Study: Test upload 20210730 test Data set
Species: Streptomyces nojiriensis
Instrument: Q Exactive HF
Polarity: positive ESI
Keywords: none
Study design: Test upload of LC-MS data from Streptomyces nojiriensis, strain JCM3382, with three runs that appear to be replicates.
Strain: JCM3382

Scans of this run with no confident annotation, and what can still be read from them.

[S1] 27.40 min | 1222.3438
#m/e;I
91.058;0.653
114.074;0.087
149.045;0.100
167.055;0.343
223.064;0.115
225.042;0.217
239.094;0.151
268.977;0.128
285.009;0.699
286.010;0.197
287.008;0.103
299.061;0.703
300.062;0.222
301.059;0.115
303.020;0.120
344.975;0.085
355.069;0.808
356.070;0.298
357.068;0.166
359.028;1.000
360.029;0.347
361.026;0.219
Likely siloxane background ion. (p = 0.95)

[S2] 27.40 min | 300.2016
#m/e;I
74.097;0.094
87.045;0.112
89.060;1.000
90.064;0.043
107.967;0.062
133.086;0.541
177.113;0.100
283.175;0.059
[M+NH4]+ of C12H26O7; probably Hexaethylene glycol, OCCOCCOCCOCCOCCOCCO or a near isomer. (p = 0.76).
Structure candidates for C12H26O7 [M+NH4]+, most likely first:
Hexaethylene glycol, OCCOCCOCCOCCOCCOCCO, p=0.47
none of these, p=0.53
Peak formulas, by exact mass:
87.045 C4H7O2+
89.060 C4H9O2+
133.086 C6H13O3+
283.175 C12H27O7+ loss of NH3

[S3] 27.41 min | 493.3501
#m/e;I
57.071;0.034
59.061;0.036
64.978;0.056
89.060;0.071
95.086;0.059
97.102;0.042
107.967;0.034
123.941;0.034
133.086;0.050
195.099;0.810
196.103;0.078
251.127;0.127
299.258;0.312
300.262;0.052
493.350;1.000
Best ion formula, uncertain: C27H50NaO6+.
Peak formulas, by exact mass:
57.071 C4H9+
95.086 C7H11+
97.102 C7H13+
195.099 C9H16NaO3+
251.127 C12H20NaO4+
299.258 C18H35O3+
493.350 C27H50NaO6+ precursor

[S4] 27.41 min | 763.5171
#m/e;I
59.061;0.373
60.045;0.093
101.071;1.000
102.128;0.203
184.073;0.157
Fragments with one fitting formula: 102.128 C6H16N+, 101.071 C4H9N2O+.

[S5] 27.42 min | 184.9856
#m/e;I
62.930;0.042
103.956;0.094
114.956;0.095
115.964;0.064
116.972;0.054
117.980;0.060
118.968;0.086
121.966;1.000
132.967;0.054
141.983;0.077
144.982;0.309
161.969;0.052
Likely inorganic or metal-containing ion. (p = 0.80)

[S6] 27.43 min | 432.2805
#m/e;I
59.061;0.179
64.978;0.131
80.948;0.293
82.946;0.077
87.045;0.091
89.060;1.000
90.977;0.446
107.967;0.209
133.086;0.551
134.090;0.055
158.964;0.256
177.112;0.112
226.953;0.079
[M+NH4]+ of C18H38O10, probably Nonaethylene glycol, OCCOCCOCCOCCOCCOCCOCCOCCOCCO. Likely class: Organooxygen compounds. (p = 0.79).
Structure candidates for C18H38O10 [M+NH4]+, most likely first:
Nonaethylene glycol, OCCOCCOCCOCCOCCOCCOCCOCCOCCO, p=0.79
none of these, p=0.21
Peak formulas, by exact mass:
87.045 C4H7O2+
89.060 C4H9O2+ (piece *CCOCCO)
133.086 C6H13O3+ (piece *CCOCCOCCO)
177.112 C8H17O4+ (piece *CCOCCOCCOCCO)

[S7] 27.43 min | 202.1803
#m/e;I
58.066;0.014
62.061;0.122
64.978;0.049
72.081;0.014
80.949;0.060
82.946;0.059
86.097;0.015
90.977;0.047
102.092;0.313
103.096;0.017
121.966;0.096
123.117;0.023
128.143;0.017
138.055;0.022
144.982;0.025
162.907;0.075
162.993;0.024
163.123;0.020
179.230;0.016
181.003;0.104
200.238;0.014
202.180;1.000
Tentatively 4-Hydroxy-1-(2-hydroxyethyl)-2,2,6,6-tetramethylpiperidine, CC1(C)CC(O)CC(C)(C)N1CCO (C11H23NO2, [M+H]+).

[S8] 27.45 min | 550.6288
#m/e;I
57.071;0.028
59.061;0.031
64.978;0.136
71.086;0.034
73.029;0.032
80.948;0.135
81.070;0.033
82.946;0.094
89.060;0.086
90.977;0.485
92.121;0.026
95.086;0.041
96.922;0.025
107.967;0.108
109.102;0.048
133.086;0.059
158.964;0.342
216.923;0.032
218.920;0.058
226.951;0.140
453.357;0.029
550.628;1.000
Likely inorganic or metal-containing ion. (p = 0.80)

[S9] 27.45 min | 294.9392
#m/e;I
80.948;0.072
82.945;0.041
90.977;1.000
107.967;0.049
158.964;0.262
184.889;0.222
Likely inorganic or metal-containing ion. (p = 0.80)

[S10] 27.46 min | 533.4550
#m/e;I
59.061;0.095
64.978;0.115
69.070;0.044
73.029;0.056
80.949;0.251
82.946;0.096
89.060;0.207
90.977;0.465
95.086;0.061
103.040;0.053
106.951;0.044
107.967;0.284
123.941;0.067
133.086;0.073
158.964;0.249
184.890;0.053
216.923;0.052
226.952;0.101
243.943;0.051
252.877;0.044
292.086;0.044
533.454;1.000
Fragments with one fitting formula: 133.086 C6H13O3+, 103.040 C4H7O3+, 89.060 C4H9O2+, 69.070 C5H9+. Commonly read as 133.086 (polyethylene glycol unit), 89.060 (polyethylene glycol unit), though other structures fit.

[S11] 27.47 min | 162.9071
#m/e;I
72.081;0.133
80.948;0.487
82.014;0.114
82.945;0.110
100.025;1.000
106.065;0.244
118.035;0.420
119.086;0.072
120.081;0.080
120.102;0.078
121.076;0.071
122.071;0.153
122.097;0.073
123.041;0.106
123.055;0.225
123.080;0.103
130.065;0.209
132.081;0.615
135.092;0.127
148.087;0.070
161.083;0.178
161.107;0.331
Unassigned.

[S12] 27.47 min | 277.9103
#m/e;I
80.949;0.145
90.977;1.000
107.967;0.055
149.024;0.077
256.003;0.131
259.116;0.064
Likely inorganic or metal-containing ion. (p = 0.80)

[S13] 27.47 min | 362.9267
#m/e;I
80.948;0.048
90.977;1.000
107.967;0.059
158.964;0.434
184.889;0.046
Reads as salt cluster ion (C5H5O10Na6+). (p = 0.94)

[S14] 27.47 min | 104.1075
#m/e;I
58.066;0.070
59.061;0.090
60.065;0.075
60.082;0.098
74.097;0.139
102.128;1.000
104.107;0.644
Losses from the precursor: CH2O to 74.097.

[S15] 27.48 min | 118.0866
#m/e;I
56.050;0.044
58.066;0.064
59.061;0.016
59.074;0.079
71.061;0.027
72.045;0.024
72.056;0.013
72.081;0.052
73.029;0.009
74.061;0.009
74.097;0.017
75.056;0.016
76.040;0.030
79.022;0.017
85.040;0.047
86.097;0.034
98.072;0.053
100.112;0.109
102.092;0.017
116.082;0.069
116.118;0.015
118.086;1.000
Best ion formula, uncertain: C5H12NO2+.
